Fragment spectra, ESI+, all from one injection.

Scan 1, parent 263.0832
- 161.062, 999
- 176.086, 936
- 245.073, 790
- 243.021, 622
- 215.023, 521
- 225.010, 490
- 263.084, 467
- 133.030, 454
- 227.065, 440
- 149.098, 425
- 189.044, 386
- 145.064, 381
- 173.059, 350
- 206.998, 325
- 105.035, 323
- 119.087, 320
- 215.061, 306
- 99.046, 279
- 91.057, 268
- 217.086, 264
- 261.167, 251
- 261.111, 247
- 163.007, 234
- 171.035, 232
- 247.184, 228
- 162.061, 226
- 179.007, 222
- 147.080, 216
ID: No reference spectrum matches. Formula candidates: C13H12FN2O3+ (67% of fragment height). Precursor loses H2O to 245.073. Small ions: 99.046 C5H7O2+. It comes off at 3.6 min.

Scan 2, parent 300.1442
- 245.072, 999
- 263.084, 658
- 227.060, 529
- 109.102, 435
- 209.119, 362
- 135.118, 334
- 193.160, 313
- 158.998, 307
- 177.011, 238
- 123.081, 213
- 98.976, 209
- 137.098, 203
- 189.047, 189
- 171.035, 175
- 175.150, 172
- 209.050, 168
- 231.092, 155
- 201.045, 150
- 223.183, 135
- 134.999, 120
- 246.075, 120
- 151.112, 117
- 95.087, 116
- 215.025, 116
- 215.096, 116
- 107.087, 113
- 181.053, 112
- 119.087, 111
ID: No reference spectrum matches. No confident formula. Small ions: 135.118 C10H15+, 109.102 C8H13+, 107.087 C8H11+, 95.087 C7H11+. It comes off at 3.6 min.

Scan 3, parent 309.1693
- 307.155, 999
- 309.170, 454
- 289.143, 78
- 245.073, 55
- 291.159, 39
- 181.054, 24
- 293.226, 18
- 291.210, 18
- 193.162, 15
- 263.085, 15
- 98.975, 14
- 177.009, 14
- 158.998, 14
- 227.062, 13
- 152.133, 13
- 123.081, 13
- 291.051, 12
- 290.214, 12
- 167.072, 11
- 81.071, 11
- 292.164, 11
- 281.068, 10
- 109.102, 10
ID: Likely formula C15H26O5 ([M+Na]+, ion C15H26NaO5+). Some main peaks are unassigned, so the spectrum may be mixed. It comes off at 3.6 min.

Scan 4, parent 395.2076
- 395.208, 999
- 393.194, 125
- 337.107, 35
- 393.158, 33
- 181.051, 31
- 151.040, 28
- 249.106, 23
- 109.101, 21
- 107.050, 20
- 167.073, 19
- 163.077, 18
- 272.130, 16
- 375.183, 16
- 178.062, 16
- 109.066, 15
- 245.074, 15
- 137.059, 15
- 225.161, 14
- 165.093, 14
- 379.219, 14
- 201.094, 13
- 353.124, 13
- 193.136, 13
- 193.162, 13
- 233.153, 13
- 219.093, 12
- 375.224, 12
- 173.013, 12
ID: The ion is C19H32NaO7+. This ion alone may not settle the call. It comes off at 3.6 min.

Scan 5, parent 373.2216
- 193.161, 999 C13H21O+
- 211.171, 950 C13H23O2+
- 109.102, 903 C8H13+
- 135.118, 880 C10H15+
- 149.061, 734 C9H9O2+
- 175.150, 449 C13H19+
- 137.098, 356 C9H13O+
- 89.061, 325 C4H9O2+
- 133.087, 258 C6H13O3+
- 151.148, 244 C11H19+
- 119.086, 227 C9H11+
- 177.114, 178 C8H17O4+
- 109.066, 164 C7H9O+
- 121.103, 159 C9H13+
- 151.113, 159 C10H15O+
- 212.176, 158
- 107.087, 156 C8H11+
- 123.117, 156 C9H15+
- 149.133, 152 C11H17+
- 123.082, 130 C8H11O+
- 105.034, 124 C7H5O+
- 176.155, 123
- 194.164, 119
- 139.112, 116 C9H15O+
- 181.053, 109
- 150.064, 104
- 153.130, 103
- 95.086, 101 C7H11+
ID: Likely formula C19H32O7 ([M+H]+, ion C19H33O7+). Class: Fatty Acyls. Confidence 0.93. It comes off at 3.6 min.
Chance of each structure for C19H32O7 [M+H]+: 12% CC1=CC(=O)CC(C)(C)C1CCC(C)OC1OC(CO)C(O)C(O)C1O; 88% not listed

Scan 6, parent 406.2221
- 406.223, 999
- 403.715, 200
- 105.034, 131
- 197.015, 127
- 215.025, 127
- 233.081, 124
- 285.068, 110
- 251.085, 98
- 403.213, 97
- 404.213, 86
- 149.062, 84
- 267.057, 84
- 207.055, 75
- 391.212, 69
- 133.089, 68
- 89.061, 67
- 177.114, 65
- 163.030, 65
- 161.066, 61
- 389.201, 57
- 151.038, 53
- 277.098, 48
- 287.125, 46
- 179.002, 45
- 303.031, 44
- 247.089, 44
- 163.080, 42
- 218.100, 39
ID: Best ion formula, uncertain: C22H32NO6+. This ion alone may not settle the call. It comes off at 3.7 min.

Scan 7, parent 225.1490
- 105.035, 999 C7H5O+
- 149.062, 679
- 215.025, 129
- 201.050, 128
- 95.050, 120 C6H7O+
- 225.145, 85
- 174.987, 83
- 197.013, 81
- 77.039, 73 C6H5+
- 163.028, 70
- 184.972, 70
- 199.045, 67
- 179.005, 63
- 183.035, 47
- 100.991, 47
- 151.114, 46 C10H15O+ (C3H6O2 lost)
- 93.070, 45 C7H9+
- 137.099, 44
- 206.155, 43
- 133.104, 40
- 109.068, 40
- 207.188, 38
- 181.044, 37
- 121.065, 36
- 106.040, 35
- 160.993, 31
- 200.049, 30
- 154.125, 30
ID: Best ion formula, uncertain: C13H21O3+. This scan alone may not settle the call. Confidence 0.69. It comes off at 3.7 min.

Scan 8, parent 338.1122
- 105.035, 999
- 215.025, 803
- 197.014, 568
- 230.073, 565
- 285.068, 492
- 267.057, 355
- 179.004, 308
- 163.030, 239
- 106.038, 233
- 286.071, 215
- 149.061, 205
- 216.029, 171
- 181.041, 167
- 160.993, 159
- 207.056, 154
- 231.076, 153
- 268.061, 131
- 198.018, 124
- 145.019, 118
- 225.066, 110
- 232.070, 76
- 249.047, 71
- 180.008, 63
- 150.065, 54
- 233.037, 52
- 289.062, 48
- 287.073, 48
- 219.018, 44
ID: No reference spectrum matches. No confident formula. It comes off at 3.7 min.

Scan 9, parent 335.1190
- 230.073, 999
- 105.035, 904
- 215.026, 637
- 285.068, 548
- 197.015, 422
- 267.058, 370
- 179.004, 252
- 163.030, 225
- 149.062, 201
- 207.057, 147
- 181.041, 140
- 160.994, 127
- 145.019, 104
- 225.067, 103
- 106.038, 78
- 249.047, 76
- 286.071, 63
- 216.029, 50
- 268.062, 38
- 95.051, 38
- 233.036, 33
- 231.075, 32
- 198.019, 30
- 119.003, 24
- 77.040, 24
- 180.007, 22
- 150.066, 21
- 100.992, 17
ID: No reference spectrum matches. Formula candidates: C15H19N4O3S+ (97% of fragment height). Precursor loses C5H8 to 267.058. It comes off at 3.7 min.

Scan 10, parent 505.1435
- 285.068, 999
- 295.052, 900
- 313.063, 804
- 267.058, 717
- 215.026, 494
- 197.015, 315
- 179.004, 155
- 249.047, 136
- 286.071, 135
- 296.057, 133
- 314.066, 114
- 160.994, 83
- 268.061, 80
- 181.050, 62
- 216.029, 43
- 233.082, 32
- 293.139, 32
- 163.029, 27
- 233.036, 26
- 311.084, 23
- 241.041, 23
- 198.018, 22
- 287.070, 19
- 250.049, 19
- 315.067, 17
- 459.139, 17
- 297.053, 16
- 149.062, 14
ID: Probably not a sample metabolite as such: iron adduct ion, FeC17H34N2O10Na+. Confidence 0.68. It comes off at 3.7 min.

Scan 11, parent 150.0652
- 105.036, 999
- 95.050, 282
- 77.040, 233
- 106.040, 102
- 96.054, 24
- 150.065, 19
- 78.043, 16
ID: Best ion formula, uncertain: C7H8N3O+. This scan alone may not settle the call. Some main peaks are unassigned, so the spectrum may be mixed. It comes off at 3.7 min.

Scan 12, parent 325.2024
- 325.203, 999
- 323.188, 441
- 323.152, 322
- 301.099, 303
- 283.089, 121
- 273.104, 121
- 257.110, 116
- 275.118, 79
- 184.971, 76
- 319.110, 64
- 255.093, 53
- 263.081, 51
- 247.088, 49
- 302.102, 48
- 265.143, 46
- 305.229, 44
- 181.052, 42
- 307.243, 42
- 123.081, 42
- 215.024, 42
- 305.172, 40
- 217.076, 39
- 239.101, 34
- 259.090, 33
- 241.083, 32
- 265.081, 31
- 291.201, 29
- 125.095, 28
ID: Likely metal adduct ion. Confidence 0.58. It comes off at 3.8 min.

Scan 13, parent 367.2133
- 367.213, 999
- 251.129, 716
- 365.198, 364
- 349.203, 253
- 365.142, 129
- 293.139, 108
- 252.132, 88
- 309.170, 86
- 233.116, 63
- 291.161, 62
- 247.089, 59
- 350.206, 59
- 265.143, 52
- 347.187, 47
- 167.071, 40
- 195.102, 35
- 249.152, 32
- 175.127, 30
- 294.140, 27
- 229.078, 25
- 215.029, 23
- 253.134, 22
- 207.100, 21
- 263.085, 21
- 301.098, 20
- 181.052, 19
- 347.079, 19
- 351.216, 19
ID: Best ion formula, uncertain: C18H32NaO6+. This scan alone may not settle the call. It comes off at 3.8 min.

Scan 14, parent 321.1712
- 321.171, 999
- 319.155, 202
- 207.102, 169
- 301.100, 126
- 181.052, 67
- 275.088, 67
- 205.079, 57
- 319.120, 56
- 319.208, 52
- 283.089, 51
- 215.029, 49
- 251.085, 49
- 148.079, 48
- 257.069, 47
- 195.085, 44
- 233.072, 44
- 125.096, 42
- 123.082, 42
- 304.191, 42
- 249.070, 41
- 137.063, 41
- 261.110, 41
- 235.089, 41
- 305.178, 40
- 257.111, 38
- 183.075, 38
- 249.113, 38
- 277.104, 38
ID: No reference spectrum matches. No confident formula. Small ions: 123.082 C8H11O+. It comes off at 3.8 min.

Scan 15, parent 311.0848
- 156.079, 999
- 156.014, 444
- 108.046, 392 C6H6NO+
- 92.050, 201 C6H6N+
- 311.085, 193 C12H15N4O4S+ (precursor)
- 245.107, 129
- 154.063, 116
- 155.071, 85 C8H11O3+
- 218.025, 85
- 173.060, 82
- 157.082, 61
- 230.083, 53
- 127.052, 41
- 141.055, 40
- 209.073, 37
- 125.059, 30
- 110.061, 30
- 109.049, 24
- 157.017, 23
- 120.057, 23
- 93.056, 18
- 126.068, 18
- 191.062, 17
- 158.010, 16
- 246.111, 13
- 124.052, 13
- 149.062, 11
- 140.048, 10
ID: Tentatively Sulfadimethoxine, COc1cc(NS(=O)(=O)c2ccc(N)cc2)nc(OC)n1 or a related isomer (C12H14N4O4S, [M+H]+). This ion alone may not settle the call. Confidence 0.52. It comes off at 3.8 min.

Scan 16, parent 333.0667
- 333.066, 999 C12H14N4NaO4S+ (precursor)
- 149.062, 713
- 209.073, 644
- 191.062, 430
- 105.035, 296 C7H5O+
- 251.095, 211
- 331.156, 140
- 173.050, 128 C5H9N4OS+
- 235.099, 125
- 247.089, 115
- 150.066, 106
- 215.025, 104
- 267.163, 99
- 250.943, 96
- 155.041, 95 C4H8N2NaO3+
- 331.214, 95
- 233.082, 90
- 160.993, 88
- 197.013, 87
- 317.181, 81
- 181.051, 79
- 210.074, 74
- 137.062, 73
- 135.083, 56
- 232.929, 55
- 245.073, 55
- 265.142, 54
- 277.097, 52
ID: Tentatively Sulfadimethoxine, COc1cc(NS(=O)(=O)c2ccc(N)cc2)nc(OC)n1 or a related isomer (C12H14N4O4S, [M+Na]+). This scan alone may not settle the call. Confidence 0.63. It comes off at 3.9 min.
Chance of each structure for C12H14N4O4S [M+Na]+: 23% Sulfadimethoxine, COc1cc(NS(=O)(=O)c2ccc(N)cc2)nc(OC)n1; 77% not listed

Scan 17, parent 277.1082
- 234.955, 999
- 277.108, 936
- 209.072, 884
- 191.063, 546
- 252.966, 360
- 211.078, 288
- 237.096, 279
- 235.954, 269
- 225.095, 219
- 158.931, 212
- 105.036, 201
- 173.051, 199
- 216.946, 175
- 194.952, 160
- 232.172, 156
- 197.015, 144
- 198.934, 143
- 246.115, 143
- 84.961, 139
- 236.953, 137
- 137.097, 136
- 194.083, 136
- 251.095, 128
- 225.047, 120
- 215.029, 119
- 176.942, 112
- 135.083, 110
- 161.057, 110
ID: Likely inorganic or metal-containing ion. This scan alone may not settle the call. Confidence 0.59. It comes off at 3.9 min.

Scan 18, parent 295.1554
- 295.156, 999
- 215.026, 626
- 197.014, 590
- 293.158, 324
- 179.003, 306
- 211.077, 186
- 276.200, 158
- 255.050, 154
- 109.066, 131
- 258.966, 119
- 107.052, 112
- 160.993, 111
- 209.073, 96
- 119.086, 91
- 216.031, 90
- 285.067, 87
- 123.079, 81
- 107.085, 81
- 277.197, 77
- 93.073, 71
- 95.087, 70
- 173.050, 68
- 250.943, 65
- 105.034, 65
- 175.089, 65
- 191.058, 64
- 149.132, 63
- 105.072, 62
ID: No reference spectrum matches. No confident formula. Small ions: 95.087 C7H11+. It comes off at 3.9 min.

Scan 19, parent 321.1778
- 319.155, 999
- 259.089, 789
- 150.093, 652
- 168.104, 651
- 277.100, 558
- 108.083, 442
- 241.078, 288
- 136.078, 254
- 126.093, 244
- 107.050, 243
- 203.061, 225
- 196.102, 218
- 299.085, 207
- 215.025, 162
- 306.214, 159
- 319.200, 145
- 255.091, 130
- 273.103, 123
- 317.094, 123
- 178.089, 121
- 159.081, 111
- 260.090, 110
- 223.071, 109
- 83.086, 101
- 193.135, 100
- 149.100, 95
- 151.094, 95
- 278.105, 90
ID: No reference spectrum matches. No confident formula. Small ions: 126.093 C7H12NO+, 108.083 C7H10N+, 83.086 C6H11+. It comes off at 3.9 min.

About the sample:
Source: Homo sapiens
MS platform: impact
Study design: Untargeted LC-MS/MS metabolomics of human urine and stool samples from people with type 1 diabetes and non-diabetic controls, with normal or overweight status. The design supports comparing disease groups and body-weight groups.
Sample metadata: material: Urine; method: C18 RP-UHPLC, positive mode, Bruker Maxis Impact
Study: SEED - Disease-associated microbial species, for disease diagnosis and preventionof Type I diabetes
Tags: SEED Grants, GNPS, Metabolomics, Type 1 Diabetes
